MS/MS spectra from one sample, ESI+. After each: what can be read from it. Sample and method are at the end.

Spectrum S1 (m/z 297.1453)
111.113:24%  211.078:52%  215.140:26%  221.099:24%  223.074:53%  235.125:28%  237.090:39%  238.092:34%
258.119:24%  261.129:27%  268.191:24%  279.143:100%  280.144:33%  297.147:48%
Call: Best ion formula, uncertain: C19H21O3+. This spectrum alone may not be enough to confirm it. Much of the strong signal is not assigned to this ion. tR 3.9 min.

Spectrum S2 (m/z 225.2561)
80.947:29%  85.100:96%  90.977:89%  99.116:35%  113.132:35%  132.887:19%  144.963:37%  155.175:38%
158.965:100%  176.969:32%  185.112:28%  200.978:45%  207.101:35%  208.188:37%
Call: Best ion formula, uncertain: C16H33+. This spectrum alone may not be enough to confirm it. Much of the strong signal is not assigned to this ion. tR 8.3 min.

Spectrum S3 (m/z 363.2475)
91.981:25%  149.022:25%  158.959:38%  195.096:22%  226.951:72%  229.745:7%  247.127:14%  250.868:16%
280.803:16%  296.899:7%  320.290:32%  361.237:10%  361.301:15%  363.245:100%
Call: Best ion formula, uncertain: C22H35O4+. A better scan would help confirm this. tR 8.3 min.

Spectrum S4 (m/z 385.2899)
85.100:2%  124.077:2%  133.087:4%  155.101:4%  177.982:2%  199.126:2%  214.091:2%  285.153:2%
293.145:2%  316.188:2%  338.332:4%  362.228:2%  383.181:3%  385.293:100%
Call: Best ion formula, uncertain: C20H42NaO5+. Another ion of the same compound would help confirm this. tR 6.9 min.

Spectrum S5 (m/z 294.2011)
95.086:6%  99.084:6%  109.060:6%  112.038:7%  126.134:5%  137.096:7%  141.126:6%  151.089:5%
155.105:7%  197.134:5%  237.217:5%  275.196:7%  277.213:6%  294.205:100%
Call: Composition C15H29NNaO3+; not identified further. Another ion of the same compound would help confirm this. tR 5.8 min.

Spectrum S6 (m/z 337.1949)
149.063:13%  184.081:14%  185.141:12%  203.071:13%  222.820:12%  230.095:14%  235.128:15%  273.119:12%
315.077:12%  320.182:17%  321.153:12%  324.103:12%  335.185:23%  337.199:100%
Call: Best ion formula, uncertain: C17H30NaO5+. This spectrum alone may not be enough to confirm it. Much of the strong signal is not assigned to this ion. tR 3.6 min.

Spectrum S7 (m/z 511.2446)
143.108:41% [C8H15O2+]  210.094:40%  217.150:46%  265.101:44%  267.115:87%  323.139:56% [C19H19N2O3+]  324.153:56%  354.197:41% [C12H28N5O7+]
470.668:40%  496.160:42%  508.298:55%  509.241:48%  509.276:100%  509.312:92%
Call: Best ion formula, uncertain: C22H35N6O8+. This spectrum alone may not be enough to confirm it. tR 4.4 min.

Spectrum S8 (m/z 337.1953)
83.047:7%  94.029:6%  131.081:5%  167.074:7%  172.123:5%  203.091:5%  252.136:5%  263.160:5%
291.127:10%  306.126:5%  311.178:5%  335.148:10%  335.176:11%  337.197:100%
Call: Best ion formula, uncertain: C17H30NaO5+. This spectrum alone may not be enough to confirm it. tR 4.0 min.

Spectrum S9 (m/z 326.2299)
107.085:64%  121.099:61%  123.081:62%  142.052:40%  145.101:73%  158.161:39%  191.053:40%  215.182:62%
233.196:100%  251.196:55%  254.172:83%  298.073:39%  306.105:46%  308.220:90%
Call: Best ion formula, uncertain: C18H32NO4+. tR 3.7 min.

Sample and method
Source: Homo sapiens
Acquired on: maXis
Method: maXis Impact, ESI positive
Material: hand skin swab
Time: 4 months after first collection (Time2)
Extract: ethanol-water (1:1)
Data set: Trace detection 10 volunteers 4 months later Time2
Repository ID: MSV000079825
